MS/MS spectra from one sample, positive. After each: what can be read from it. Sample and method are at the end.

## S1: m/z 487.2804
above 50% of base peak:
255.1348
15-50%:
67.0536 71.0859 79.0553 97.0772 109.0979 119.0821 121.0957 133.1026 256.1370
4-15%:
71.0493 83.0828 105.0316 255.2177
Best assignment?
Composition C30H40NaO4+; not identified further. Another ion of the same compound would help confirm this. Observed at 28.9 min.

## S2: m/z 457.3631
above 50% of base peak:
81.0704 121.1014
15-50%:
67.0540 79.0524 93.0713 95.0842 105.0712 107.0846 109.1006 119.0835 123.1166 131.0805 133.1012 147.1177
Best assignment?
Best ion formula, uncertain: C30H49O3+. Observed at 34.5 min.
Peaks: m/z 133.1012 C10H13+; m/z 123.1166 C9H15+; m/z 121.1014 C9H13+; m/z 109.1006 C8H13+; m/z 107.0846 C8H11+; m/z 95.0842 C7H11+; m/z 81.0704 C6H9+; m/z 67.0540 C5H7+

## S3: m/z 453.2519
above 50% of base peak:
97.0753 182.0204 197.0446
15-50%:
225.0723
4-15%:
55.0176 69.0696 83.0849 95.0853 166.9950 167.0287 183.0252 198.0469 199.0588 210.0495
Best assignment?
Small ions: 97.0753 C5H9N2+, 95.0853 C7H11+, 83.0849 C6H11+, 69.0696 C5H9+, 55.0176 C3H3O+. Observed at 36.4 min.

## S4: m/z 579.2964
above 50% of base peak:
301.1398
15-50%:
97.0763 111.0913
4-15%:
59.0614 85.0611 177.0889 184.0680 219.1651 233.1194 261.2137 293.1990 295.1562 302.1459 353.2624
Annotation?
Small ions: 111.0913 C6H11N2+, 97.0763 C5H9N2+. Observed at 37.4 min.

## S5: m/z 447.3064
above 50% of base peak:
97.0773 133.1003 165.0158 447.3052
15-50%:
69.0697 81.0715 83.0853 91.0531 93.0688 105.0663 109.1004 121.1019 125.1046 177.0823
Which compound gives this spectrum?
Small ions: 133.1003 C10H13+, 109.1004 C8H13+, 83.0853 C6H11+, 69.0697 C5H9+. Observed at 39.7 min.

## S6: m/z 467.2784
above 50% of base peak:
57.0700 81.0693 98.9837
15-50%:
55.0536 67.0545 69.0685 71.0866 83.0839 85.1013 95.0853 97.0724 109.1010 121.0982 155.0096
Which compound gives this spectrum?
Small ions: 109.1010 C8H13+, 95.0853 C7H11+, 85.1013 C6H13+, 83.0839 C6H11+, 81.0693 C6H9+, 69.0685 C5H9+, 67.0545 C5H7+, 57.0700 C4H9+, 55.0536 C4H7+. Observed at 46.4 min.

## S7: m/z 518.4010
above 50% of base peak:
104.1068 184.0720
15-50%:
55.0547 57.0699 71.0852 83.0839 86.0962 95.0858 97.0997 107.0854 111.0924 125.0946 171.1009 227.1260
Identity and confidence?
Small ions: 107.0854 C8H11+, 104.1068 C5H14NO+, 97.0997 C7H13+, 95.0858 C7H11+, 86.0962 C5H12N+, 83.0839 C6H11+, 71.0852 C5H11+, 57.0699 C4H9+, 55.0547 C4H7+. Often a marker: 104.1068 (choline); isomers are possible. Observed at 49.4 min.

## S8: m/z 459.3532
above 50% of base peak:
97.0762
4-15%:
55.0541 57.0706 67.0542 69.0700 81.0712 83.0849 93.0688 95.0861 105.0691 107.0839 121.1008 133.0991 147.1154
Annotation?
Small ions: 121.1008 C9H13+, 105.0691 C8H9+, 97.0762 C5H9N2+, 95.0861 C7H11+, 83.0849 C6H11+, 69.0700 C5H9+, 67.0542 C5H7+, 57.0706 C4H9+, 55.0541 C4H7+. Observed at 49.7 min.

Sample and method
Source: Sarcandra hainanensis
MS platform: 6520B Q-TOF LC/MS
Study design: UPLC-MS/MS profiling of a Sarcandra hainanensis plant extract to discover lindenane sesquiterpenoids. Runs differ only by the precursor m/z range acquired; there is no comparison between experimental groups.
Sample metadata: material: plant extract
Title: UPLC-MS/MS data of Sarcandra hainanensis extract
